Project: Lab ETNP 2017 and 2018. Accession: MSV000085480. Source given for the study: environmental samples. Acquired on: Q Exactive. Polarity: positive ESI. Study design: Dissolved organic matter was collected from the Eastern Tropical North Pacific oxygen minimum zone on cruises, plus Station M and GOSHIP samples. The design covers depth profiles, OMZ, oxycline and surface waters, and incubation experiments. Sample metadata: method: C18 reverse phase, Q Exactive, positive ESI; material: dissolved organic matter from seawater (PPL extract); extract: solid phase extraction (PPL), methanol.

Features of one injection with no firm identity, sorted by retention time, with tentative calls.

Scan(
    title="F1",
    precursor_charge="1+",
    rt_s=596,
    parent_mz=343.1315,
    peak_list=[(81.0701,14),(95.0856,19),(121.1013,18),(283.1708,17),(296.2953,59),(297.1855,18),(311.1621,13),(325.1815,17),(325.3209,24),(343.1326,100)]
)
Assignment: Low-mass fragments fit 121.1013 C9H13+, 95.0856 C7H11+, 81.0701 C6H9+.

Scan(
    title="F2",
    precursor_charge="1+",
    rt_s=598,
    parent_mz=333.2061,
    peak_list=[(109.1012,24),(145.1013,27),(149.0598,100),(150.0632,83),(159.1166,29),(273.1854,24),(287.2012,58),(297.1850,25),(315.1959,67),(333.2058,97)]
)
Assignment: C20H29O4+; most likely C20H28O4 as [M+H]+. No structure assigned.
Peak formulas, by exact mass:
  m/z 333.2058 C20H29O4+ precursor
  m/z 315.1959 C20H27O3+ (H2O lost)
  m/z 297.1850 C20H25O2+ (2 H2O lost)
  m/z 287.2012 C19H27O2+ (CH2O2 lost)
  m/z 273.1854 C18H25O2+ (C2H4O2 lost)
  m/z 159.1166 C12H15+
  m/z 149.0598 C9H9O2+
  m/z 145.1013 C11H13+
  m/z 109.1012 C8H13+

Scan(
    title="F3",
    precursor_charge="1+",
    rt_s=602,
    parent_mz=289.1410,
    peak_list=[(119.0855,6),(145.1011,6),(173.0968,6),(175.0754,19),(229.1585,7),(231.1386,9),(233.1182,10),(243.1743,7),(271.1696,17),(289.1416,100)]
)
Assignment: C15H22NaO4+; most likely C15H22O4 as [M+Na]+. No structure assigned.
Peak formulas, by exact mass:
  m/z 289.1416 C15H22NaO4+ precursor
  m/z 233.1182 C14H17O3+ (CH5NaO lost)
  m/z 231.1386 C15H19O2+ (H3NaO2 lost)
  m/z 175.0754 C11H11O2+
  m/z 173.0968 C12H13O+
  m/z 145.1011 C11H13+
  m/z 119.0855 C9H11+

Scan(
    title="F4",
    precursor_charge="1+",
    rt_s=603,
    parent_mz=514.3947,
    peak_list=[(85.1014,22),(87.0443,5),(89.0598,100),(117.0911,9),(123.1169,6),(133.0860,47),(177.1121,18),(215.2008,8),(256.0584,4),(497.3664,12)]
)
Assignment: Tentatively CCCCCCCCCOCCOCCOCCOCCOCCOCCOCCOCCO (C25H52O9, [M+NH4]+).
Peak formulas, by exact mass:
  m/z 215.2008 C13H27O2+
  m/z 177.1121 C8H17O4+
  m/z 133.0860 C6H13O3+
  m/z 123.1169 C9H15+
  m/z 117.0911 C6H13O2+
  m/z 89.0598 C4H9O2+
  m/z 87.0443 C4H7O2+
  m/z 85.1014 C6H13+
Candidates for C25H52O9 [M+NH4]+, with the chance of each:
  CCCCCCCCCOCCOCCOCCOCCOCCOCCOCCOCCO: 63%
  something else: 37%

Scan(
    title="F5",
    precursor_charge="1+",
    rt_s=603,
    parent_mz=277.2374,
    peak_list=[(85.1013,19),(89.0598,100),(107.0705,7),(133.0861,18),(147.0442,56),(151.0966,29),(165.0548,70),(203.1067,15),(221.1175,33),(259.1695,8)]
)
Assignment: Tentatively 2-[2-(2-nonoxyethoxy)ethoxy]ethanol, CCCCCCCCCOCCOCCOCCO (C15H32O4, [M+H]+).

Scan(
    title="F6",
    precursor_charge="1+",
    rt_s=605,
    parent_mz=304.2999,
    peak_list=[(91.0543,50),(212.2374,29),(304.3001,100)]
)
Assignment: [M]+ of C21H38N: Benzododecinium, CCCCCCCCCCCC[N+](C)(C)Cc1ccccc1, or an isomer much like it.
Peak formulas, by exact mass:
  m/z 304.3001 C21H38N+ precursor
  m/z 212.2374 C14H30N+ (C7H8 lost)
  m/z 91.0543 C7H7+
Candidates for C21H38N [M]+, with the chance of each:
  Benzododecinium, CCCCCCCCCCCC[N+](C)(C)Cc1ccccc1: 97%
  something else: 3%

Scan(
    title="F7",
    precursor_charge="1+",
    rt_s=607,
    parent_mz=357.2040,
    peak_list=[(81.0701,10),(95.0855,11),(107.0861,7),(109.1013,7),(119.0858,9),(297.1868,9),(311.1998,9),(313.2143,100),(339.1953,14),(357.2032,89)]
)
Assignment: Ion formula probably C20H30NaO4+.
Peak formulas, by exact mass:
  m/z 357.2032 C20H30NaO4+ precursor
  m/z 313.2143 C19H30NaO2+ (CO2 lost)
  m/z 119.0858 C9H11+
  m/z 109.1013 C8H13+
  m/z 107.0861 C8H11+
  m/z 95.0855 C7H11+
  m/z 81.0701 C6H9+

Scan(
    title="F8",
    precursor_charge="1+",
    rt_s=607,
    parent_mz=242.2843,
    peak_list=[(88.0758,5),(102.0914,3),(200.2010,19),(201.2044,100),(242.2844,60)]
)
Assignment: Ion formula C16H36N+; adduct and structure open. Much of the strong signal is not assigned to this ion.

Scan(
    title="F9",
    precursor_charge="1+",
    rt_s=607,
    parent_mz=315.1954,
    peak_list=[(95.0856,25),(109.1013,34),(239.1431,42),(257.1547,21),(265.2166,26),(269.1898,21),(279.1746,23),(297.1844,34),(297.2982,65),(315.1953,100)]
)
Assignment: Ion formula C20H27O3+; adduct and structure open.
Peak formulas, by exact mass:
  m/z 315.1953 C20H27O3+ precursor
  m/z 297.1844 C20H25O2+ (H2O lost)
  m/z 279.1746 C20H23O+ (2 H2O lost)
  m/z 269.1898 C19H25O+ (CH2O2 lost)
  m/z 257.1547 C17H21O2+ (C3H6O lost)
  m/z 239.1431 C17H19O+ (C3H8O2 lost)
  m/z 109.1013 C8H13+
  m/z 95.0856 C7H11+

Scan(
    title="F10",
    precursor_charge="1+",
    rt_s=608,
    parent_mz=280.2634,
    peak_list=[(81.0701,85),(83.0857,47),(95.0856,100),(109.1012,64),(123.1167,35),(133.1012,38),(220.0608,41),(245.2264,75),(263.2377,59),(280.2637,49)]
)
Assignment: Likely the lipid FA 18:2 amide (C18H33NO, [M+H]+).
Peak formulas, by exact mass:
  m/z 280.2637 C18H34NO+ precursor
  m/z 263.2377 C18H31O+ (NH3 lost)
  m/z 245.2264 C18H29+ (H2O + NH3 lost)
  m/z 133.1012 C10H13+
  m/z 123.1167 C9H15+
  m/z 109.1012 C8H13+
  m/z 95.0856 C7H11+
  m/z 83.0857 C6H11+
  m/z 81.0701 C6H9+

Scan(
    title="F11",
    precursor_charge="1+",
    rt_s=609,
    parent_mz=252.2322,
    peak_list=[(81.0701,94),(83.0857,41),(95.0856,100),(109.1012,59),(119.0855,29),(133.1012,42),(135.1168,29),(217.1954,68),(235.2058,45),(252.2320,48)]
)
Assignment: A weak lead: FA 16:2 amide, C16H29NO, [M+H]+.
Peak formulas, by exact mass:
  m/z 252.2320 C16H30NO+ precursor
  m/z 235.2058 C16H27O+ (NH3 lost)
  m/z 217.1954 C16H25+ (H2O + NH3 lost)
  m/z 135.1168 C10H15+
  m/z 133.1012 C10H13+
  m/z 119.0855 C9H11+
  m/z 109.1012 C8H13+
  m/z 95.0856 C7H11+
  m/z 83.0857 C6H11+
  m/z 81.0701 C6H9+

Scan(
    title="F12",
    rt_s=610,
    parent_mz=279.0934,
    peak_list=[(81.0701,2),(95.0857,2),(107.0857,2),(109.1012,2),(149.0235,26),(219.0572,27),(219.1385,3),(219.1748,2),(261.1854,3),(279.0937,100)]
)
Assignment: Ion formula C18H16OP+; adduct and structure open. A better scan would help confirm this.

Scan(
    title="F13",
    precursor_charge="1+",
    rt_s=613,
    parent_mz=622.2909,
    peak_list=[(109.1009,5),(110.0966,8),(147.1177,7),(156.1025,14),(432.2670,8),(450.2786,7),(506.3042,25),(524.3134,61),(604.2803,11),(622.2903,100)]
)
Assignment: Neutral losses: H2O to 604.2803, H3PO4 to 524.3134. Low-mass fragments fit 156.1025 C8H14NO2+, 110.0966 C7H12N+, 109.1009 C8H13+.

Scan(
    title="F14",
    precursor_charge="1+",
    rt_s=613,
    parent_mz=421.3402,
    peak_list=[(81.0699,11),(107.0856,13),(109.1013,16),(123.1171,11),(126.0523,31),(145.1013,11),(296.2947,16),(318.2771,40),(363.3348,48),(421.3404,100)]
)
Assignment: C23H46N2NaO3+; most likely C23H46N2O3 as [M+Na]+. No structure assigned.
Peak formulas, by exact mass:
  m/z 421.3404 C23H46N2NaO3+ precursor
  m/z 363.3348 C21H44N2NaO+ (C2H2O2 lost)
  m/z 318.2771 C19H37NNaO+
  m/z 296.2947 C19H38NO+
  m/z 145.1013 C11H13+
  m/z 126.0523 C4H9NNaO2+
  m/z 123.1171 C9H15+
  m/z 109.1013 C8H13+
  m/z 107.0856 C8H11+
  m/z 81.0699 C6H9+
Candidates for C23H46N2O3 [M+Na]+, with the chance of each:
  pendecamaine, CCCCCCCCCCCCCCCC(=O)NCCC[N+](C)(C)CC(=O)[O-]: 50%
  something else: 50%

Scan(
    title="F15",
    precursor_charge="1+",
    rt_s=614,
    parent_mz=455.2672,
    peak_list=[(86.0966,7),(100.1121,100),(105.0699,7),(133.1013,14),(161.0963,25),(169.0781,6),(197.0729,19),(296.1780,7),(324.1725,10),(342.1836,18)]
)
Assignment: Low-mass fragments fit 133.1013 C10H13+, 105.0699 C8H9+, 100.1121 C6H14N+, 86.0966 C5H12N+.

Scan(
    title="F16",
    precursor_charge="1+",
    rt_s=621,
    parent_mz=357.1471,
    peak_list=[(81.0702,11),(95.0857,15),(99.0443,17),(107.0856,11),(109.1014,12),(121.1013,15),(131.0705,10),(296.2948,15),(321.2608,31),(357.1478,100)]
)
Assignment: Low-mass fragments fit 131.0705 C6H11O3+, 121.1013 C9H13+, 109.1014 C8H13+, 107.0856 C8H11+, 99.0443 C5H7O2+, 95.0857 C7H11+, 81.0702 C6H9+.

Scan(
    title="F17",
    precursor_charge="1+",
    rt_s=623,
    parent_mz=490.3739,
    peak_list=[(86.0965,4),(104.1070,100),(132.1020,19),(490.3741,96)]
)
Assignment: [M+H]+ of C26H51NO7; probably LDGCC 16:0, CCCCCCCCCCCCCCCC(=O)OCC(O)COC(OCC[N+](C)(C)C)C(=O)[O-] or a near isomer.
Peak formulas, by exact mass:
  m/z 490.3741 C26H52NO7+ precursor
  m/z 132.1020 C6H14NO2+
  m/z 104.1070 C5H14NO+
  m/z 86.0965 C5H12N+
Candidates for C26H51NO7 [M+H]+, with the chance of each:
  LDGCC 16:0, CCCCCCCCCCCCCCCC(=O)OCC(O)COC(OCC[N+](C)(C)C)C(=O)[O-]: 84%
  something else: 16%

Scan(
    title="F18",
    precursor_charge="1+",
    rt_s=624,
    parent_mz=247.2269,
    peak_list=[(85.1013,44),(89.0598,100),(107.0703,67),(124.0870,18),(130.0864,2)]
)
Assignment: [M+H]+ of C14H30O3; a weak lead is 2-(2-decoxyethoxy)ethanol, CCCCCCCCCCOCCOCCO or something close to it.
Peak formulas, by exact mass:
  m/z 107.0703 C4H11O3+
  m/z 85.1013 C6H13+
Candidates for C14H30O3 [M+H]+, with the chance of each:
  2-(2-decoxyethoxy)ethanol, CCCCCCCCCCOCCOCCO: 61%
  2-[2-(8-methylnonoxy)ethoxy]ethanol, CC(C)CCCCCCCOCCOCCO: 5%
  something else: 34%

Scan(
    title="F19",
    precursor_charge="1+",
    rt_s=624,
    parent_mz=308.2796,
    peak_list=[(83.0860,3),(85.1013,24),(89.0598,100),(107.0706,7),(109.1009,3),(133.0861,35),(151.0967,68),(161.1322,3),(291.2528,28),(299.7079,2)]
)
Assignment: [M+NH4]+ of C16H34O4; a weak lead is 2-[2-(2-decoxyethoxy)ethoxy]ethanol, CCCCCCCCCCOCCOCCOCCO or something close to it.
Peak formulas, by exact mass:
  m/z 291.2528 C16H35O4+ (NH3 lost)
  m/z 151.0967 C6H15O4+
  m/z 107.0706 C4H11O3+
  m/z 85.1013 C6H13+
Candidates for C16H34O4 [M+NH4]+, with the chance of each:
  2-[2-(2-decoxyethoxy)ethoxy]ethanol, CCCCCCCCCCOCCOCCOCCO: 56%
  2-[2-[2-(8-methylnonoxy)ethoxy]ethoxy]ethanol, CC(C)CCCCCCCOCCOCCOCCO: 11%
  something else: 33%

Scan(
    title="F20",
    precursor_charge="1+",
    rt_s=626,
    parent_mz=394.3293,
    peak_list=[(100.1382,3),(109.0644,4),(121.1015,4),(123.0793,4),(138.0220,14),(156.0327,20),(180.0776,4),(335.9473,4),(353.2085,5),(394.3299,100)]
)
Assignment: Ion formula C22H45NNaO3+; adduct and structure open. This ion alone may not settle the call.

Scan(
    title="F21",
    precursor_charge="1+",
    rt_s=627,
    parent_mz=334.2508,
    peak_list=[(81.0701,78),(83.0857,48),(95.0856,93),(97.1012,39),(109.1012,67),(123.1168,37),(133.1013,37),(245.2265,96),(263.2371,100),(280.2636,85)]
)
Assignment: Low-mass fragments fit 133.1013 C10H13+, 123.1168 C9H15+, 109.1012 C8H13+, 97.1012 C7H13+, 95.0856 C7H11+, 83.0857 C6H11+, 81.0701 C6H9+. Tentative formulas, best first: C17H37NO3P+, score 0.14.

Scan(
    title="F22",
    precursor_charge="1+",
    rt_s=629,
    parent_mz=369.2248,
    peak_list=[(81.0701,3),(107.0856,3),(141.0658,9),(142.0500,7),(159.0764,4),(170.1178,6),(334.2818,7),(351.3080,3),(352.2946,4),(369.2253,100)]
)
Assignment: Ion formula probably C18H34NaO6+. This ion alone may not settle the call.

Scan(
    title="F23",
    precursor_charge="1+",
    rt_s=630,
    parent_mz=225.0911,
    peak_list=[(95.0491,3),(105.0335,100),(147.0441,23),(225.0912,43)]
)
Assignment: [M+H]+ of C15H12O2, probably Dibenzoylmethane, O=C(CC(=O)c1ccccc1)c1ccccc1.
Peak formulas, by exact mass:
  m/z 225.0912 C15H13O2+ precursor
  m/z 147.0441 C9H7O2+ (piece *C(=O)CC(=O)c1ccccc1)
  m/z 105.0335 C7H5O+ benzoyl
Candidates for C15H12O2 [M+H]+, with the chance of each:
  Dibenzoylmethane, O=C(CC(=O)c1ccccc1)c1ccccc1: 77%
  something else: 23%

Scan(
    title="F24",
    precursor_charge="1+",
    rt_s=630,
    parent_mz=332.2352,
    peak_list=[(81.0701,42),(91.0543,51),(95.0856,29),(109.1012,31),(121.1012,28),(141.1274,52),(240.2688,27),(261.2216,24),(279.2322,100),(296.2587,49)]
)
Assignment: Neutral losses: HCl to 296.2587. Low-mass fragments fit 141.1274 C9H17O+, 121.1012 C9H13+, 109.1012 C8H13+, 95.0856 C7H11+, 91.0543 C7H7+, 81.0701 C6H9+. Possible markers: 91.0543 (benzyl or tropylium).

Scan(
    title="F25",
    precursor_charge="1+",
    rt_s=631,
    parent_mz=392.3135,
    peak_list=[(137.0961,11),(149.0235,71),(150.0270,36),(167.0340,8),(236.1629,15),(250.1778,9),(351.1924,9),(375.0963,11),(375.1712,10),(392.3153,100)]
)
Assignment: Ion formula C22H43NNaO3+; adduct and structure open. This ion alone may not settle the call.

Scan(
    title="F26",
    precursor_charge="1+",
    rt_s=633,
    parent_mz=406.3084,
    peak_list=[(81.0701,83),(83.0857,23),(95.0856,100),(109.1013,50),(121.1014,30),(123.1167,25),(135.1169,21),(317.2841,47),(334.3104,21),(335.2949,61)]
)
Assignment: Low-mass fragments fit 135.1169 C10H15+, 123.1167 C9H15+, 121.1014 C9H13+, 109.1013 C8H13+, 95.0856 C7H11+, 83.0857 C6H11+, 81.0701 C6H9+. Tentative formulas, best first: C21H45NO4P+, score 0.35.

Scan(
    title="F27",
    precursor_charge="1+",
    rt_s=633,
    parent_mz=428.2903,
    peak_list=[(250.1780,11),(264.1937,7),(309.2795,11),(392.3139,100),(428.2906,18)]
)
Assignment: Ion formula probably C22H44ClNNaO3+.
Peak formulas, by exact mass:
  m/z 428.2906 C22H44ClNNaO3+ precursor
  m/z 392.3139 C22H43NNaO3+ (HCl lost)
  m/z 309.2795 C20H37O2+
  m/z 264.1937 C14H27NNaO2+
  m/z 250.1780 C13H25NNaO2+
Candidates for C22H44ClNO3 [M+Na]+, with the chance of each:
  CCCCCCCCC(O)C(Cl)CCCCCCCCCC(=O)NCCO (in silico): 8%
  2-(2-chloroethylamino)ethyl 12-hydroxyoctadecanoate, CCCCCCC(O)CCCCCCCCCCC(=O)OCCNCCCl: 4%
  something else: 88%

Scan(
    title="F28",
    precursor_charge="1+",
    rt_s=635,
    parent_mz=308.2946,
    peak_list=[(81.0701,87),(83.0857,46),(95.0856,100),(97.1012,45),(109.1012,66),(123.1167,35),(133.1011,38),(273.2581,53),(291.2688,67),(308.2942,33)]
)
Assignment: A weak lead: FA 20:2 amide, C20H37NO, [M+H]+.
Peak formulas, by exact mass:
  m/z 308.2942 C20H38NO+ precursor
  m/z 291.2688 C20H35O+ (NH3 lost)
  m/z 273.2581 C20H33+ (H2O + NH3 lost)
  m/z 133.1011 C10H13+
  m/z 123.1167 C9H15+
  m/z 109.1012 C8H13+
  m/z 97.1012 C7H13+
  m/z 95.0856 C7H11+
  m/z 83.0857 C6H11+
  m/z 81.0701 C6H9+

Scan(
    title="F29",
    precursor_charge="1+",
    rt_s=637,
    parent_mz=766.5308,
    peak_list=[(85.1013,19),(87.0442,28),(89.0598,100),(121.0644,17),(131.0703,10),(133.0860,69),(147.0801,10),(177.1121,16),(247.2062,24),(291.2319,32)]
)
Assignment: [M+NH4]+ of C39H72O13; a weak lead is CCCCCCCCCc1ccc(OCCOCCOCCOCCOCCOCCOCCOCCOCCOCCOCCOCCO)cc1 or something close to it.
Peak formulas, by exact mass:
  m/z 291.2319 C19H31O2+
  m/z 247.2062 C17H27O+
  m/z 177.1121 C8H17O4+
  m/z 147.0801 C10H11O+
  m/z 133.0860 C6H13O3+
  m/z 131.0703 C6H11O3+
  m/z 121.0644 C8H9O+
  m/z 89.0598 C4H9O2+
  m/z 87.0442 C4H7O2+
  m/z 85.1013 C6H13+
Candidates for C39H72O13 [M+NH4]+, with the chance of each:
  CCCCCCCCCc1ccc(OCCOCCOCCOCCOCCOCCOCCOCCOCCOCCOCCOCCO)cc1: 33%
  CCCCCCC(C)(C)c1ccc(OCCOCCOCCOCCOCCOCCOCCOCCOCCOCCOCCOCCO)cc1: 4%
  something else: 63%

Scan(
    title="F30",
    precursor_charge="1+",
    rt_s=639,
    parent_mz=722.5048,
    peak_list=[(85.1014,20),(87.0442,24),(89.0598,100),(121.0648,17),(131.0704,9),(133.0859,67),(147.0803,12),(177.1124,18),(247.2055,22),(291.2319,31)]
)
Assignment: [M+NH4]+ of C37H68O12; a weak lead is CCCCCCCCCc1ccc(OCCOCCOCCOCCOCCOCCOCCOCCOCCOCCOCCO)cc1 or something close to it. Class: Phenol ethers.
Peak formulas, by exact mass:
  m/z 291.2319 C19H31O2+
  m/z 247.2055 C17H27O+
  m/z 177.1124 C8H17O4+
  m/z 147.0803 C10H11O+
  m/z 133.0859 C6H13O3+
  m/z 131.0704 C6H11O3+
  m/z 121.0648 C8H9O+
  m/z 89.0598 C4H9O2+
  m/z 87.0442 C4H7O2+
  m/z 85.1014 C6H13+
Candidates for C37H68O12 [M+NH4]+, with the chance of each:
  CCCCCCCCCc1ccc(OCCOCCOCCOCCOCCOCCOCCOCCOCCOCCOCCO)cc1: 37%
  CCCCCCC(C)(C)c1ccc(OCCOCCOCCOCCOCCOCCOCCOCCOCCOCCOCCO)cc1: 11%
  CCC(C)CCC(CC)c1ccc(OCCOCCOCCOCCOCCOCCOCCOCCOCCOCCOCCO)cc1: 6%
  something else: 46%

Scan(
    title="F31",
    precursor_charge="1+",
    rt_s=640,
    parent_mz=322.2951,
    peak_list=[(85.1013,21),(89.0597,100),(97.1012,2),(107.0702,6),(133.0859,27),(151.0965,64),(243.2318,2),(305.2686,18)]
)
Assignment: [M+NH4]+ of C17H36O4; a weak lead is 2-[2-(2-undecoxyethoxy)ethoxy]ethanol, CCCCCCCCCCCOCCOCCOCCO or something close to it.
Peak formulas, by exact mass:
  m/z 305.2686 C17H37O4+ (NH3 lost)
  m/z 151.0965 C6H15O4+
  m/z 107.0702 C4H11O3+
  m/z 85.1013 C6H13+
Candidates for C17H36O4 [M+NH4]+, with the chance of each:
  2-[2-(2-undecoxyethoxy)ethoxy]ethanol, CCCCCCCCCCCOCCOCCOCCO: 69%
  2-[2-[2-(9-methyldecoxy)ethoxy]ethoxy]ethanol, CC(C)CCCCCCCCOCCOCCOCCO: 7%
  something else: 24%

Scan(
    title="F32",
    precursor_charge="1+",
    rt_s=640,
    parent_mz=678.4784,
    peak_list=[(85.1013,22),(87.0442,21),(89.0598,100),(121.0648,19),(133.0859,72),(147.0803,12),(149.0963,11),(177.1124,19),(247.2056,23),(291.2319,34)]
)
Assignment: [M+NH4]+ of C35H64O11; a weak lead is CCCCCCCCCc1ccc(OCCOCCOCCOCCOCCOCCOCCOCCOCCOCCO)cc1 or something close to it.
Peak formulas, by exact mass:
  m/z 291.2319 C19H31O2+
  m/z 247.2056 C17H27O+
  m/z 177.1124 C8H17O4+
  m/z 149.0963 C10H13O+
  m/z 147.0803 C10H11O+
  m/z 133.0859 C6H13O3+
  m/z 121.0648 C8H9O+
  m/z 89.0598 C4H9O2+
  m/z 87.0442 C4H7O2+
  m/z 85.1013 C6H13+
Candidates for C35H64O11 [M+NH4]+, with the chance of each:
  CCCCCCCCCc1ccc(OCCOCCOCCOCCOCCOCCOCCOCCOCCOCCO)cc1: 18%
  CCCCCCC(C)(C)c1ccc(OCCOCCOCCOCCOCCOCCOCCOCCOCCOCCO)cc1: 14%
  CC(C)CC(C)CC(C)c1ccc(OCCOCCOCCOCCOCCOCCOCCOCCOCCOCCO)cc1: 6%
  something else: 62%

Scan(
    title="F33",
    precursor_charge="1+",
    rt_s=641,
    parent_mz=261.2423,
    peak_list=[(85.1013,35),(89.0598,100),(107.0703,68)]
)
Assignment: [M+H]+ of C15H32O3; probably 2-(2-undecoxyethoxy)ethanol, CCCCCCCCCCCOCCOCCO or a near isomer.
Peak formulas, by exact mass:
  m/z 107.0703 C4H11O3+
  m/z 85.1013 C6H13+
Candidates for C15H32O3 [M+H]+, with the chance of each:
  2-(2-undecoxyethoxy)ethanol, CCCCCCCCCCCOCCOCCO: 72%
  something else: 28%

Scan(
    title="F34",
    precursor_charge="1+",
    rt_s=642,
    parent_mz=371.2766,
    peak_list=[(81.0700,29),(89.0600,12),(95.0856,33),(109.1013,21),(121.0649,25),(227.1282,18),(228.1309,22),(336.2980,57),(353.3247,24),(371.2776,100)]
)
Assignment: Ion formula C19H40NaO5+; adduct and structure open. This ion alone may not settle the call.
